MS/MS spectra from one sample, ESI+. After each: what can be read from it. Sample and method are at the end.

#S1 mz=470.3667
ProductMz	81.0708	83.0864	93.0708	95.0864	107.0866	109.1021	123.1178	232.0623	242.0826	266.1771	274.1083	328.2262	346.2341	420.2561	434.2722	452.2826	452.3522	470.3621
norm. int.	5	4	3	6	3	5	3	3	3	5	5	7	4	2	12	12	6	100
Low-mass fragments fit 123.1178 C9H15+, 109.1021 C8H13+, 107.0866 C8H11+, 95.0864 C7H11+, 93.0708 C7H9+, 83.0864 C6H11+, 81.0708 C6H9+. RT 479 s.

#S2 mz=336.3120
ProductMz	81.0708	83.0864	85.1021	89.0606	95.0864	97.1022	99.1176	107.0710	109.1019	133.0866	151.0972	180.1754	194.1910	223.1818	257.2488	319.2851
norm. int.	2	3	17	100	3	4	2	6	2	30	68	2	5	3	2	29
assignment	-	-	C6H13+	-	-	-	-	C4H11O3+	-	-	C6H15O4+ loss of C12H27N	-	-	-	-	C18H39O4+ loss of NH3
Likely Triethylene Glycol Monododecyl Ether, CCCCCCCCCCCCOCCOCCOCCO or a close isomer (C18H38O4, [M+NH4]+). Likely class: Organooxygen compounds. RT 479 s.
Ranked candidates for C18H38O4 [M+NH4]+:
Triethylene Glycol Monododecyl Ether, CCCCCCCCCCCCOCCOCCOCCO, p=72%
2-[2-[2-(10-methylundecoxy)ethoxy]ethoxy]ethanol, CC(C)CCCCCCCCCOCCOCCOCCO, p=6%
2-[2-[2-(3-methylundecoxy)ethoxy]ethoxy]ethanol, CCCCCCCCC(C)CCOCCOCCOCCO, p=5%
2-[2-[2-(9-methylundecoxy)ethoxy]ethoxy]ethanol, CCC(C)CCCCCCCCOCCOCCOCCO, p=4%
2-[2-[2-(5-methylundecoxy)ethoxy]ethoxy]ethanol, CCCCCCC(C)CCCCOCCOCCOCCO, p=3%
not listed, p=10%

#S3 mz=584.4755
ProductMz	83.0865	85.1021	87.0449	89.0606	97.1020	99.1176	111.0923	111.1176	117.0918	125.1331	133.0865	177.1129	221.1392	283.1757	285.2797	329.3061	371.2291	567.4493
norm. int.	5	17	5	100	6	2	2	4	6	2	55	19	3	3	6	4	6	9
assignment	C6H11+	C6H13+	C4H7O2+	C4H9O2+	C7H13+	-	-	-	C6H13O2+	-	C6H13O3+	C8H17O4+	-	-	C18H37O2+	-	C16H35O9+	C30H63O9+ loss of NH3
[M+NH4]+ of C30H62O9; a weak lead is CCCCCCCCCCCCCCOCCOCCOCCOCCOCCOCCOCCOCCO or something close to it. Likely class: Organooxygen compounds. RT 480 s.
Ranked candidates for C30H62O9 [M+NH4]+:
CCCCCCCCCCCCCCOCCOCCOCCOCCOCCOCCOCCOCCO, p=38%
not listed, p=62%

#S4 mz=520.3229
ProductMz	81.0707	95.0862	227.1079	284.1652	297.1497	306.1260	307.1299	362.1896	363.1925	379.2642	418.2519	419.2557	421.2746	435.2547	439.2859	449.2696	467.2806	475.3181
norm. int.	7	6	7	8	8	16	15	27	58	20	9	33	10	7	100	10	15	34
Low-mass fragments fit 95.0862 C7H11+, 81.0707 C6H9+. RT 480 s.

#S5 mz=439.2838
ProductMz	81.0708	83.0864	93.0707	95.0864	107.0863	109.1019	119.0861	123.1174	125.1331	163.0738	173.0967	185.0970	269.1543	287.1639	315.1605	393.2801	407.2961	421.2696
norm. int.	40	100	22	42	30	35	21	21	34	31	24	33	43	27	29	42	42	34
Precursor loses CH2O2 to 393.2801. Low-mass fragments fit 125.1331 C9H17+, 123.1174 C9H15+, 119.0861 C9H11+, 109.1019 C8H13+, 107.0863 C8H11+, 95.0864 C7H11+, 93.0707 C7H9+, 83.0864 C6H11+, 81.0708 C6H9+. Candidate ion formulas, none certain: C26H40NaO4+, score 0.21. RT 480 s.

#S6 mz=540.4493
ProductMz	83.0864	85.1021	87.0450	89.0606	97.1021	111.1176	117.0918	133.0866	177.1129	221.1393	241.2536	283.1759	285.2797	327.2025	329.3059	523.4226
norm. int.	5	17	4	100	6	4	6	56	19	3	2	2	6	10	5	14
assignment	C6H11+	C6H13+	-	-	C7H13+	-	C6H13O2+	-	-	-	-	-	C18H37O2+	C14H31O8+	-	C28H59O8+ loss of NH3
[M+NH4]+ of C28H58O8; a weak lead is CCCCCCCCCCCCCCOCCOCCOCCOCCOCCOCCOCCO or something close to it. Likely class: Organooxygen compounds. RT 480 s.
Ranked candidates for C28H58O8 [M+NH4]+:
CCCCCCCCCCCCCCOCCOCCOCCOCCOCCOCCOCCO, p=33%
not listed, p=67%

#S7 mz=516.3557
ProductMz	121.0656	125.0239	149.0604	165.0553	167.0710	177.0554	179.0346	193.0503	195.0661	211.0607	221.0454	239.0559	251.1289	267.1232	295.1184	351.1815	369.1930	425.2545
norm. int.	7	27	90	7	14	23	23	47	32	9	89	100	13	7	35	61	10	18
assignment	C8H9O+	C6H5O3+	C9H9O2+	C9H9O3+	C9H11O3+	C10H9O3+	C9H7O4+	C10H9O4+	C10H11O4+	C10H11O5+	C11H9O5+	C11H11O6+	C14H19O4+	C14H19O5+	-	-	-	-
Tentative composition C27H50NO8+. RT 480 s.

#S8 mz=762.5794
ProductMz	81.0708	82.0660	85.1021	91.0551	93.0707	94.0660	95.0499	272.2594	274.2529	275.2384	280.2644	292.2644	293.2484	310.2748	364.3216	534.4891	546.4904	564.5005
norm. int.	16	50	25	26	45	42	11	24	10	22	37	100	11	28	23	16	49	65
Low-mass fragments fit 95.0499 C6H7O+, 94.0660 C6H8N+, 93.0707 C7H9+, 91.0551 C7H7+, 85.1021 C6H13+, 82.0660 C5H8N+, 81.0708 C6H9+. RT 480 s.

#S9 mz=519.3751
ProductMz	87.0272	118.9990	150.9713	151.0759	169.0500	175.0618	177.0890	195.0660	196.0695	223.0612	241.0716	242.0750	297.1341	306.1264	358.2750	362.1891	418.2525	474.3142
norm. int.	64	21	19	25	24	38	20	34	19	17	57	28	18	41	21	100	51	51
Not annotated. RT 480 s.

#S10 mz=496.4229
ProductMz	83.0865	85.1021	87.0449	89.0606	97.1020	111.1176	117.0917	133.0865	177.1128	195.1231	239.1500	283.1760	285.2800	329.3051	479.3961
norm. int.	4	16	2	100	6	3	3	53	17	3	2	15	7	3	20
assignment	C6H11+	C6H13+	-	-	C7H13+	-	-	-	-	-	-	C12H27O7+	-	-	C26H55O7+ loss of NH3
[M+NH4]+ of C26H54O7; a weak lead is 3,6,9,12,15,18-Hexaoxadotriacontan-1-ol, CCCCCCCCCCCCCCOCCOCCOCCOCCOCCOCCO or something close to it. RT 481 s.
Ranked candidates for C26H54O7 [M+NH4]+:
3,6,9,12,15,18-Hexaoxadotriacontan-1-ol, CCCCCCCCCCCCCCOCCOCCOCCOCCOCCOCCO, p=36%
not listed, p=64%

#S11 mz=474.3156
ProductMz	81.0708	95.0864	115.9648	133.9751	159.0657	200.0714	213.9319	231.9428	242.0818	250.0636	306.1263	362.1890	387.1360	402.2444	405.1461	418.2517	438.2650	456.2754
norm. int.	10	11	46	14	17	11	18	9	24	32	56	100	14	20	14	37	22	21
assignment	C6H9+	C7H11+	-	-	-	-	-	-	-	C12H13NO3P+	C16H21NO3P+ loss of C12H24	C20H29NO3P+ loss of C8H16	-	-	-	C24H37NO3P+ loss of C4H8	-	-
Tentative composition C28H45NO3P+. A better scan would help confirm this. RT 481 s.
Ranked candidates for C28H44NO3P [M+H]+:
CC(C)(C)c1ccc(OP(N)(=O)Oc2ccc(C(C)(C)C)cc2C(C)(C)C)c(C(C)(C)C)c1 (in silico), p=11%
not listed, p=89%

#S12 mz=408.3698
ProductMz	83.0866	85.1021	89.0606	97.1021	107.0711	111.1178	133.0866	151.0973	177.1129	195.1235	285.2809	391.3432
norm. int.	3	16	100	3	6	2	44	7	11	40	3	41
assignment	-	C6H13+	-	-	C4H11O3+	-	-	C6H15O4+	-	C8H19O5+	-	C22H47O5+ loss of NH3
[M+NH4]+ of C22H46O5; a weak lead is 2-[2-[2-(2-tetradecoxyethoxy)ethoxy]ethoxy]ethanol, CCCCCCCCCCCCCCOCCOCCOCCOCCO or something close to it. Likely class: Organooxygen compounds. RT 482 s.
Ranked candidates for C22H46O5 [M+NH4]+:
2-[2-[2-(2-tetradecoxyethoxy)ethoxy]ethoxy]ethanol, CCCCCCCCCCCCCCOCCOCCOCCOCCO, p=40%
not listed, p=60%

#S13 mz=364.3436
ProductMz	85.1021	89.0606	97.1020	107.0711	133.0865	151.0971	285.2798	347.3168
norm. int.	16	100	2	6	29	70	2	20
assignment	C6H13+	-	-	C4H11O3+	-	C6H15O4+	-	C20H43O4+ loss of NH3
[M+NH4]+ of C20H42O4; a weak lead is 2-[2-(2-tetradecoxyethoxy)ethoxy]ethanol, CCCCCCCCCCCCCCOCCOCCOCCO or something close to it. RT 482 s.
Ranked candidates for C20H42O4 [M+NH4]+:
2-[2-(2-tetradecoxyethoxy)ethoxy]ethanol, CCCCCCCCCCCCCCOCCOCCOCCO, p=36%
not listed, p=64%

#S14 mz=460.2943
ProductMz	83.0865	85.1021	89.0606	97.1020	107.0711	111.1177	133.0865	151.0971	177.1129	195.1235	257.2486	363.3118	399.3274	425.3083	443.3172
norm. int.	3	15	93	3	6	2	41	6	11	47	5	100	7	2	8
assignment	-	C6H13+	C4H9O2+	-	C4H11O3+	-	C6H13O3+	C6H15O4+	C8H17O4+	C8H19O5+	C16H33O2+	C20H43O5+ loss of H3NO3S	-	-	-
Likely CCCCCCCCCCCCOCCOCCOCCOCCOS(=O)(=O)O or a close isomer (C20H42O8S, [M+NH4]+). RT 482 s.
Ranked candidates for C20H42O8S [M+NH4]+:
CCCCCCCCCCCCOCCOCCOCCOCCOS(=O)(=O)O, p=75%
not listed, p=25%

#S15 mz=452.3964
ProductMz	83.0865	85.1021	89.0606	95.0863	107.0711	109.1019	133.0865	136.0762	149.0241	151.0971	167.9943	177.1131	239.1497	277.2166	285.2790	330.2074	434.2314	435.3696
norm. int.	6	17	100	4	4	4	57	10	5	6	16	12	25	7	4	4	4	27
assignment	C6H11+	C6H13+	-	-	-	C8H13+	-	-	-	C6H15O4+	-	-	C10H23O6+	-	-	-	-	C24H51O6+ loss of NH3
[M+NH4]+ of C24H50O6; a weak lead is CCCCCCCCCCCCCCOCCOCCOCCOCCOCCO or something close to it. Likely class: Organooxygen compounds. RT 482 s.
Ranked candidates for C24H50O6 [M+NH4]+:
CCCCCCCCCCCCCCOCCOCCOCCOCCOCCO, p=22%
not listed, p=78%

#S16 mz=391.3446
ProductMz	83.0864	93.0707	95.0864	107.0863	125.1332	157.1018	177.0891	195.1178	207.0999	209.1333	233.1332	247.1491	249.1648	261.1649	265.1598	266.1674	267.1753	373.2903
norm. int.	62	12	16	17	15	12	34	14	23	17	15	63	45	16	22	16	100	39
Low-mass fragments fit 157.1018 C12H13+, 125.1332 C9H17+, 107.0863 C8H11+, 95.0864 C7H11+, 93.0707 C7H9+, 83.0864 C6H11+. RT 482 s.

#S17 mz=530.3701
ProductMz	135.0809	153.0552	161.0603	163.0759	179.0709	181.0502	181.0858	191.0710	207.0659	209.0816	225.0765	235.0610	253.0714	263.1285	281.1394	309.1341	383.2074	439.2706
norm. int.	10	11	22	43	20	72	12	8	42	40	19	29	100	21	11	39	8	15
assignment	C9H11O+	C8H9O3+	C10H9O2+	C10H11O2+	C10H11O3+	C9H9O4+	-	C11H11O3+	C11H11O4+	C11H13O4+	C11H13O5+	C12H11O5+	C12H13O6+	C15H19O4+	C15H21O5+	-	-	-
C28H52NO8+; most likely C28H48O8 as [M+NH4]+. No structure assigned. RT 483 s.

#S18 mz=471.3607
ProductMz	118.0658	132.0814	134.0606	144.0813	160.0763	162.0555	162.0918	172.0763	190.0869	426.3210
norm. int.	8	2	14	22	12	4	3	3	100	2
Candidate ion formulas, none certain: C29H47N2O3+, score 0.74. Top candidate: [M+H]+ of C29H46N2O3. Assuming C29H47N2O3+: peaks explained: 190.0869 C11H12NO2+, 162.0555 C9H8NO2+, 160.0763 C10H10NO+, 144.0813 C10H10N+, 134.0606 C8H8NO+, 118.0658 C8H8N+. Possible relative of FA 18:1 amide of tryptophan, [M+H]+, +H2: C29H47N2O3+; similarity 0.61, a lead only. RT 483 s.

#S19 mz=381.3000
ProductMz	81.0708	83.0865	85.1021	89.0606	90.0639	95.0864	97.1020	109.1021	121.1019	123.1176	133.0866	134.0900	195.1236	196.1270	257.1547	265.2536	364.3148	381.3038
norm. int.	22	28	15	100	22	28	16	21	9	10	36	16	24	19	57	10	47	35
assignment	C6H9+	C6H11+	C6H13+	-	-	C7H11+	C7H13+	C8H13+	C9H13+	C9H15+	-	-	-	-	-	C18H33O+ loss of C5H8O3	-	precursor
Tentative composition C23H41O4+. RT 484 s.

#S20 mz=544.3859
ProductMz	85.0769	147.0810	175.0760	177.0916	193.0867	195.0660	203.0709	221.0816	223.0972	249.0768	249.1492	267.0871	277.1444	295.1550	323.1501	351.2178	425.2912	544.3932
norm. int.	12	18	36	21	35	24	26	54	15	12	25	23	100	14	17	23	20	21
assignment	-	C10H11O+	C11H11O2+	C11H13O2+	C11H13O3+	C10H11O4+	C12H11O3+	C12H13O4+	C12H15O4+	C13H13O5+	C15H21O3+	C13H15O6+	C16H21O4+	C16H23O5+	-	-	C24H41O6+ loss of C5H13NO2	precursor
Tentative composition C29H54NO8+. RT 485 s.

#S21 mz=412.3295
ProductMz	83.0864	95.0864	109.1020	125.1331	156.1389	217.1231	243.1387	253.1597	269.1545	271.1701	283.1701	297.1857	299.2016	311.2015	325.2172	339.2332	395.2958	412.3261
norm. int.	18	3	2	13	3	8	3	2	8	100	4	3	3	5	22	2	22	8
Low-mass fragments fit 125.1331 C9H17+, 83.0864 C6H11+. RT 485 s.

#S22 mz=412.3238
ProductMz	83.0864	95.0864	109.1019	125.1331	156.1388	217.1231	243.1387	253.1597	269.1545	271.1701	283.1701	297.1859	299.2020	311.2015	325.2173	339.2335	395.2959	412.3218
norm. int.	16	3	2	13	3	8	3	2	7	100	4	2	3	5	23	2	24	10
Candidate ion formulas, none certain: C27H42NO2+, score 0.76. Assuming C27H42NO2+: fragment formulas: 395.2959 C27H39O2+, 325.2173 C22H29O2+, 311.2015 C21H27O2+, 283.1701 C19H23O2+, 271.1701 C18H23O2+, 269.1545 C18H21O2+, 217.1231 C14H17O2+, 125.1331 C9H17+, 83.0864 C6H11+. RT 485 s.

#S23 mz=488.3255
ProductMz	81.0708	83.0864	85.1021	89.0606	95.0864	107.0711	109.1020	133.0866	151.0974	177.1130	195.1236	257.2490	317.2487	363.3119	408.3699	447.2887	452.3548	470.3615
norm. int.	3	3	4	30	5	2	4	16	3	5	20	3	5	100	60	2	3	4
Precursor loses SO3 to 408.3699. Low-mass fragments fit 133.0866 C6H13O3+, 95.0864 C7H11+, 89.0606 C4H9O2+. RT 486 s.

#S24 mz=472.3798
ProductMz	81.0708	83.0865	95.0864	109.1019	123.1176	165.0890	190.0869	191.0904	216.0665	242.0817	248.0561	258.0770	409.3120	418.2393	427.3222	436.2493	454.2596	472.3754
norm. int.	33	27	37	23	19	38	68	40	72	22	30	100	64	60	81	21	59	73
Precursor loses C2H7N to 427.3222. Low-mass fragments fit 123.1176 C9H15+, 109.1019 C8H13+, 95.0864 C7H11+, 83.0865 C6H11+, 81.0708 C6H9+. RT 486 s.

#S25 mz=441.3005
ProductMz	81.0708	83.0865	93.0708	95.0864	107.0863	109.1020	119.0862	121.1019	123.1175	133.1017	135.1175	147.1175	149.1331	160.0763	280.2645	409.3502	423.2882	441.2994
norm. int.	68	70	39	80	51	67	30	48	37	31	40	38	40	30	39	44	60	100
Low-mass fragments fit 149.1331 C11H17+, 147.1175 C11H15+, 135.1175 C10H15+, 133.1017 C10H13+, 123.1175 C9H15+, 121.1019 C9H13+, 119.0862 C9H11+, 109.1020 C8H13+, 107.0863 C8H11+, 95.0864 C7H11+, 93.0708 C7H9+, 83.0865 C6H11+, 81.0708 C6H9+. RT 487 s.

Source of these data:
Listed for the study as a whole: Epicoccum, Bacillus
MS platform: Q Exactive
Study design: Crude extracts of fungal and bacterial strains isolated from citrus trees under high citrus greening (HLB) pressure were profiled by LC-MS. All strains inhibited Liberibacter crescens in vitro. The design has no replicated comparison groups.
Preparation in this study: Crude extracts of 1 L cultures grown for 1 week; analysed on a Q Exactive mass spectrometer.
Setting: light
Time: 1 week
Material: crude extract of culture
Dataset: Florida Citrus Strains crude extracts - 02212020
Tags: citrus
Accession: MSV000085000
